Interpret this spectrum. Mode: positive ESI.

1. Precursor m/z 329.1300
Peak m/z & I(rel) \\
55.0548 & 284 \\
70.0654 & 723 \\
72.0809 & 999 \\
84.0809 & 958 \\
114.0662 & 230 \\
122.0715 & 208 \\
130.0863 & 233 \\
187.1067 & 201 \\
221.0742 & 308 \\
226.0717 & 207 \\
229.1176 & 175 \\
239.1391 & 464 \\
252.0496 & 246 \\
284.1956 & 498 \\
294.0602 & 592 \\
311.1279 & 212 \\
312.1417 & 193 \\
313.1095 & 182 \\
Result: By mass alone: 122.0715 C6H8N3+, 114.0662 C4H8N3O+, 84.0809 C5H10N+, 72.0809 C4H10N+, 70.0654 C4H8N+, 55.0548 C4H7+. Eluted at 21 s.

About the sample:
Organism or sample type: Mus musculus
Instrument: Q Exactive
Preparation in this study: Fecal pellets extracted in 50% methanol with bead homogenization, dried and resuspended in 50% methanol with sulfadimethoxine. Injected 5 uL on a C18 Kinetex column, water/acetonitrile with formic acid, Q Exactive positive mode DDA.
Run details: treatment: heat-killed Mycobacterium vaccae immunization (vs vehicle); material: feces; time: day 48; social defeat: SD; latitude and longitude as deposited: 40.10 N, 107.25 W; method: C18 reverse phase, positive mode, Q Exactive; setting: normal light:dark cycle; strain: C57BL/6N
Data set: ONR Primary - Stool
Tags: GNPS, stool, sleep, metabolomics
